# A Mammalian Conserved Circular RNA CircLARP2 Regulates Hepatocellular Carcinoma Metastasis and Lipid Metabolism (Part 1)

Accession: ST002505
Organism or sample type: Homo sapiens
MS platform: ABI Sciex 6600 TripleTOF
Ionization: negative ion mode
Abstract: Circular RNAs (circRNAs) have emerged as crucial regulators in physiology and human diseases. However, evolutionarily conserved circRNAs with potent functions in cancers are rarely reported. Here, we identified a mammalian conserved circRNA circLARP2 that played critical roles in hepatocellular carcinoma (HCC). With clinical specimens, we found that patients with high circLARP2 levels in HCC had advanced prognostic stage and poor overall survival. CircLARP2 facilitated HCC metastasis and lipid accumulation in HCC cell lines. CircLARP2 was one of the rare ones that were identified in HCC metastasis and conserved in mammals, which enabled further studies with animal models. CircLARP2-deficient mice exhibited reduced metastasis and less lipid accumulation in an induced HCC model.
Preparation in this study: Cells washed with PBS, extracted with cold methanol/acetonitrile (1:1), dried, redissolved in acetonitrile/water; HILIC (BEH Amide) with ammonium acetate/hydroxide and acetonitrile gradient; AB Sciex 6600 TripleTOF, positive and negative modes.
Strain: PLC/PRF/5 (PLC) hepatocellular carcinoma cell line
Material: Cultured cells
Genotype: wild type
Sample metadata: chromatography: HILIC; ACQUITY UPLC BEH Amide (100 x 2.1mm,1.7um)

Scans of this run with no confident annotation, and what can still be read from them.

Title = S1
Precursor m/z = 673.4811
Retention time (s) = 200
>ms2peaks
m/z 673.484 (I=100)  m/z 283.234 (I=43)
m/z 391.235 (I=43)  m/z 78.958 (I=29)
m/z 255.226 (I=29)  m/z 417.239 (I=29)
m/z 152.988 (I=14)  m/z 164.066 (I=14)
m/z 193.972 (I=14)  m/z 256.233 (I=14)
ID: Ion formula probably C37H70O8P-.

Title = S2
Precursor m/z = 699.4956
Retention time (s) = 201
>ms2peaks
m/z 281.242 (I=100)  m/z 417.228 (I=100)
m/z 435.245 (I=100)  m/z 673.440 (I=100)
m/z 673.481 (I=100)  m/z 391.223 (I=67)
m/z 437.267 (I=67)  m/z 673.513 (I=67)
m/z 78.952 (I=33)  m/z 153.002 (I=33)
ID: Likely formula C39H73O8P ([M-H]-, ion C39H72O8P-).

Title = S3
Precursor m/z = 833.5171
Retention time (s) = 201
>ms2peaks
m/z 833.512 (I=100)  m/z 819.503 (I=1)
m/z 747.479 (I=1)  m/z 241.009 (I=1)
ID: Probably PI 34:2, C43H79O13P, as [M-H]-.
Peak assignments: 747.479 C39H72O11P- loss of C4H6O2 | 819.503 C42H76O13P- loss of CH2 | 833.512 C43H78O13P- precursor

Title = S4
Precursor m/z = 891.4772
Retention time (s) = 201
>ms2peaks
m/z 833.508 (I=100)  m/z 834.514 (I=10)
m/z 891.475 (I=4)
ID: Ion formula probably C45H77ClO13P-. This ion alone may not settle the call. Some main peaks are unassigned, so the spectrum may be mixed. The spectrum may be mixed.

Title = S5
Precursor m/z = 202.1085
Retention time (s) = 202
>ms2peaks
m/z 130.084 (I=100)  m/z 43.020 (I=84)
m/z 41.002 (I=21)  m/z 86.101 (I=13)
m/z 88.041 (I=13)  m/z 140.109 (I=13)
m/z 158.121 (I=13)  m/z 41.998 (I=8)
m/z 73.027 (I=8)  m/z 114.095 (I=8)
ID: Likely formula C9H17NO4 ([M-H]-, ion C9H16NO4-). Class: Carboxylic acids and derivatives.
Peak assignments: 41.002 C2HO- | 41.998 CNO- | 43.020 C2H3O- | 88.041 C3H6NO2- | 140.109 C8H14NO- loss of CH2O3

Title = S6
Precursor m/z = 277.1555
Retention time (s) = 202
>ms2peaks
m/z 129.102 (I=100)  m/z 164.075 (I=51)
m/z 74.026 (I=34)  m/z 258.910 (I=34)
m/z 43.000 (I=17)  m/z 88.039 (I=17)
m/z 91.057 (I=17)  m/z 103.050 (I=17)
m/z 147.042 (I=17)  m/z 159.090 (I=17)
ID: [M-H]- of C15H22N2O3; a weak lead is H-Ile-Phe, CCC(C)C(N)C(=O)NC(Cc1ccccc1)C(=O)O or something close to it. Some main peaks are unassigned, so the spectrum may be mixed.

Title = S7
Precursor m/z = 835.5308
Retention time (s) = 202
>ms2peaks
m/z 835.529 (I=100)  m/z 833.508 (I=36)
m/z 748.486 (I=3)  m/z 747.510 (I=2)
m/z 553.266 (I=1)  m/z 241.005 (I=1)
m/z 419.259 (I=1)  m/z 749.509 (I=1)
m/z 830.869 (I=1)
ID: Ion formula probably C43H80O13P-. A better scan would help confirm this.

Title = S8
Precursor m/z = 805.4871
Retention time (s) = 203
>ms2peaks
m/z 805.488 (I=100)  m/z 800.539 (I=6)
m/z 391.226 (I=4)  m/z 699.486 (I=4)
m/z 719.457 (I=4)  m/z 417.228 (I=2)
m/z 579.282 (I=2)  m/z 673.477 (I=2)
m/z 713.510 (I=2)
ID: Ion formula probably C41H74O13P-. A better scan would help confirm this.

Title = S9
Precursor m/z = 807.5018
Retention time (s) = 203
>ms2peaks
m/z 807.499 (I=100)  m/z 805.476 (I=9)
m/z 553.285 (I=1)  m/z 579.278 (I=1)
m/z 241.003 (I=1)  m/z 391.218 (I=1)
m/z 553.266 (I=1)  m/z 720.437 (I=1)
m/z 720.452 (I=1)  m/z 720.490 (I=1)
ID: Ion formula probably C41H76O13P-. A better scan would help confirm this.

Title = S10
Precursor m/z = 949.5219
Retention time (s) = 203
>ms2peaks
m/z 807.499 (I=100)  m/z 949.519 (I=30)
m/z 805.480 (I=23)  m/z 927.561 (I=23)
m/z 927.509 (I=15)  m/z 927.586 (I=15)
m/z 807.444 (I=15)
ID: Probably PI 34:1, C43H81O13P, as [M+CF3COO]-. This ion alone may not settle the call.

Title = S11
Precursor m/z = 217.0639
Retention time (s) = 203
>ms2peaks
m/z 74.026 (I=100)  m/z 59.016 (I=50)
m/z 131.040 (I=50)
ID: Composition C8H13N2O3S-; not identified further. Class: Carboxylic acids and derivatives. A better scan would help confirm this.
Peak assignments: 74.026 C2H4NO2-

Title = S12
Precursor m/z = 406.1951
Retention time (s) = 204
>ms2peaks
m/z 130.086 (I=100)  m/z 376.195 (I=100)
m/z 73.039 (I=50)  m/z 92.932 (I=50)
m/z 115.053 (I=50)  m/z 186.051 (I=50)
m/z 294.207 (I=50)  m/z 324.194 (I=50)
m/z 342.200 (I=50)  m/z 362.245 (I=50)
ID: Ion formula probably C20H28N3O6-. A better scan would help confirm this.

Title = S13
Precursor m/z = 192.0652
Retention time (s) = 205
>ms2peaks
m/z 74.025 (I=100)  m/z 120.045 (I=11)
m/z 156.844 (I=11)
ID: Ion formula probably C10H10NO3-. A better scan would help confirm this. The spectrum may be mixed.
Peak assignments: 74.025 C2H4NO2- | 120.045 C7H6NO- loss of C3H4O2

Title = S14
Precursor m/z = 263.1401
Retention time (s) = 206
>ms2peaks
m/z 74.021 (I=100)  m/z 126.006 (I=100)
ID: Likely formula C14H20N2O3 ([M-H]-, ion C14H19N2O3-). A better scan would help confirm this.
Candidates for C14H20N2O3 [M-H]-, with the chance of each: Valylphenylalanine, CC(C)C(N)C(=O)NC(Cc1ccccc1)C(=O)O: 0.13 | other: 0.87

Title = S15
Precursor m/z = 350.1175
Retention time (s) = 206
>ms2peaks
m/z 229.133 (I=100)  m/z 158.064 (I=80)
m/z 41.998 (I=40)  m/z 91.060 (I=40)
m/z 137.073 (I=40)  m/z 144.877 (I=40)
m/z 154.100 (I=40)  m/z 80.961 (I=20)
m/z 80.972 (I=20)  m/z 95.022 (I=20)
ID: Candidate ion formulas, none certain: C16H20N3O4S- 0.62. The first would be C16H21N3O4S as [M-H]-. Under C16H20N3O4S-: fragment formulas: 229.133 C14H17N2O-, 158.064 C7H12NOS-, 137.073 C7H9N2O-, 91.060 C4H11S-, 41.998 CNO-. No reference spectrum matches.

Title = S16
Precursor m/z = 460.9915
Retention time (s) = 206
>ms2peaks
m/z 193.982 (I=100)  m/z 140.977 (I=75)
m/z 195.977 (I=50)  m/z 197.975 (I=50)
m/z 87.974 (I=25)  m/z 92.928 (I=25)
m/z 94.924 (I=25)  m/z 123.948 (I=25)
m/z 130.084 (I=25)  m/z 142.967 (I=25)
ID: Reads as inorganic or metal-containing ion. The spectrum may be mixed.

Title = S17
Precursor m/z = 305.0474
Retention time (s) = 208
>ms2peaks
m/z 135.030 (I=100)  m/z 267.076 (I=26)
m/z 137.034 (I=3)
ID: [M+Cl]- of C10H12N4O5; best candidate, uncertain: Inosine, O=c1nc[nH]c2c1ncn2C1OC(CO)C(O)C1O. What was isolated is the M+2 isotope of that ion.

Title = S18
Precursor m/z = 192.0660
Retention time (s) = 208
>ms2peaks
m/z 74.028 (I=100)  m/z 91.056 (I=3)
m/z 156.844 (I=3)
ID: Ion formula probably C10H10NO3-. Possibly formed in the source. Some main peaks are unassigned, so the spectrum may be mixed.

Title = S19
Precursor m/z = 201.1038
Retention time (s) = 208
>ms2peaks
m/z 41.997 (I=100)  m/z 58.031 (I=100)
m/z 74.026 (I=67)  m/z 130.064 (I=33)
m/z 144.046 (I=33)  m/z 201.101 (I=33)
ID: Ion formula probably C12H13N2O-. A better scan would help confirm this. Some main peaks are unassigned, so the spectrum may be mixed.

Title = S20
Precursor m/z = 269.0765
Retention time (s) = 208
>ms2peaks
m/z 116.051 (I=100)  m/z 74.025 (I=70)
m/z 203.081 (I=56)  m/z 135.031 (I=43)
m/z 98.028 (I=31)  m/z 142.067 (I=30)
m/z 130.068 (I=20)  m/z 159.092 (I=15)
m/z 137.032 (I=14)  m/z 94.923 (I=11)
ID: Fragments with one fitting formula: 142.067 C10H8N-, 116.051 C8H6N-, 74.025 C2H4NO2-. Commonly read as 74.025 (glycinate), though other structures fit. Candidate ion formulas, none certain: C11H13N2O6- 0.32. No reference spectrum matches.

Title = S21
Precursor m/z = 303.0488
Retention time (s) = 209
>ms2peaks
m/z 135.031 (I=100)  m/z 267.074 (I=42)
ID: Likely Inosine, O=c1nc[nH]c2c1ncn2C1OC(CO)C(O)C1O (C10H12N4O5, [M+Cl]-).
Candidates for C10H12N4O5 [M+Cl]-, with the chance of each: Inosine, O=c1nc[nH]c2c1ncn2C1OC(CO)C(O)C1O: 0.78 | other: 0.22
Peak assignments: 135.031 C5H3N4O- | 267.074 C10H11N4O5- loss of HCl

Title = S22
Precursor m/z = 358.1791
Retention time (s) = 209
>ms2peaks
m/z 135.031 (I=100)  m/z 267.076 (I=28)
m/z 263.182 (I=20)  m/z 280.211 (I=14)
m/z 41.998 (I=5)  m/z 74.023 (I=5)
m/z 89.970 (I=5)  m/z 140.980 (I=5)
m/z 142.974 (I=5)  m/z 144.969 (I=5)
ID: Candidate ion formulas, none certain: C17H29NO5P- 0.51. The first would be C17H30NO5P as [M-H]-. Under C17H29NO5P-: fragments: 144.969 C4H2O4P-, 41.998 CNO-. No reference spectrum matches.

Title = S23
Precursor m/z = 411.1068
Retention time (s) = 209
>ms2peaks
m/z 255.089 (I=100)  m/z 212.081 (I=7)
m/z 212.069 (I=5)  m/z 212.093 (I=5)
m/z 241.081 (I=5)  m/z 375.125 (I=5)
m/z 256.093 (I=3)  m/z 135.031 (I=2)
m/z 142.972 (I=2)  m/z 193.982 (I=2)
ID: Likely Riboflavin, Cc1cc2nc3c(=O)[nH]c(=O)nc-3n(CC(O)C(O)C(O)CO)c2cc1C (C17H20N4O6, [M+Cl]-). Class: Pteridines and derivatives.
Candidates for C17H20N4O6 [M+Cl]-, with the chance of each: Riboflavin, Cc1cc2nc3c(=O)[nH]c(=O)nc-3n(CC(O)C(O)C(O)CO)c2cc1C: 0.72 | Cc1cc2nc(-c3nnco3)c(=O)n(CC(O)C(O)C(O)CO)c2cc1C: 0.07 | Cc1cc(CC(O)C(O)C(O)CO)c2nc3[nH]c(=O)[nH]c(=O)c3nc2c1C: 0.05 | Cc1cc2nc3[nH]c(=O)n(CC(O)C(O)C(O)CO)c(=O)c3nc2cc1C: 0.05 | Cc1cccc2c1nc1c(=O)n(C)c(=O)nc-1n2CC(O)C(O)C(O)CO: 0.04 | other: 0.07
Peak assignments: 212.093 C10H14NO4- | 241.081 C10H13N2O5-

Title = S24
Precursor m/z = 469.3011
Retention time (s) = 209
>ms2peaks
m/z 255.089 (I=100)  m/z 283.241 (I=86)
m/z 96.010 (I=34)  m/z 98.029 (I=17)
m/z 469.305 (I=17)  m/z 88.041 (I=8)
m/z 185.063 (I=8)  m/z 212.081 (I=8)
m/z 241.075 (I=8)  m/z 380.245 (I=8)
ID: Fragments with one fitting formula: 96.010 C4H2NO2-, 88.041 C3H6NO2-. No confident formula. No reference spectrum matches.

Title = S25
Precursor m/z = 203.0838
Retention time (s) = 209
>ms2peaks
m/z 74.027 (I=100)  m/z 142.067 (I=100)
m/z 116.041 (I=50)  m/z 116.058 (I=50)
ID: Composition C11H11N2O2-; not identified further. A better scan would help confirm this. Some main peaks are unassigned, so the spectrum may be mixed.

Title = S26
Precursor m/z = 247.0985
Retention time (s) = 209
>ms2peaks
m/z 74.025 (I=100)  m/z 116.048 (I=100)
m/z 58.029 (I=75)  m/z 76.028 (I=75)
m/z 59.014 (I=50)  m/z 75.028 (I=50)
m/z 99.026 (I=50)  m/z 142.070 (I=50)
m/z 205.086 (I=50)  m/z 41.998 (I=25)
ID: Fragments with one fitting formula: 74.025 C2H4NO2-, 59.014 C2H3O2-. Commonly read as 74.025 (glycinate), though other structures fit. No confident formula. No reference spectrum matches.

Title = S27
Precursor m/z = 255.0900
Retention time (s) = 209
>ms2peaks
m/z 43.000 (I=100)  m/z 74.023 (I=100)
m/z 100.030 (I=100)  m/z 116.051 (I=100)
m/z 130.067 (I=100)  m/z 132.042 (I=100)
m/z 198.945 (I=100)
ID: Ion formula probably C13H11N4O2-. Possibly formed in the source.

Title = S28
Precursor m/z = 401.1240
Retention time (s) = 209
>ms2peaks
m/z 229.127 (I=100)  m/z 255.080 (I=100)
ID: Ion formula probably C21H21O8-. This ion alone may not settle the call.
Peak assignments: 255.080 C19H11O-

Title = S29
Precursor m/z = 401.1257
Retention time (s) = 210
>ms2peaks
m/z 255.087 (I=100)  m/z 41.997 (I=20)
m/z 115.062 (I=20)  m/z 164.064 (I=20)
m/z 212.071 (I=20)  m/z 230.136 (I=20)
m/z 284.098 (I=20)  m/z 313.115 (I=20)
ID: Ion formula probably C21H21O8-. This ion alone may not settle the call.
Peak assignments: 255.087 C12H15O6-

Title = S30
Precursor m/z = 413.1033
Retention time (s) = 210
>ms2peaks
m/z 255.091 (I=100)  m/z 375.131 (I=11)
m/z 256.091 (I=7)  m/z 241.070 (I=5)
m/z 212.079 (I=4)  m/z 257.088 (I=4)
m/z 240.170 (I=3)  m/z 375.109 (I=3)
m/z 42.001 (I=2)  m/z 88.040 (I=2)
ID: [M+Cl]- of C17H20N4O6; a weak lead is Riboflavin, Cc1cc2nc3c(=O)[nH]c(=O)nc-3n(CC(O)C(O)C(O)CO)c2cc1C or something close to it. What was isolated is the M+2 isotope of that ion.
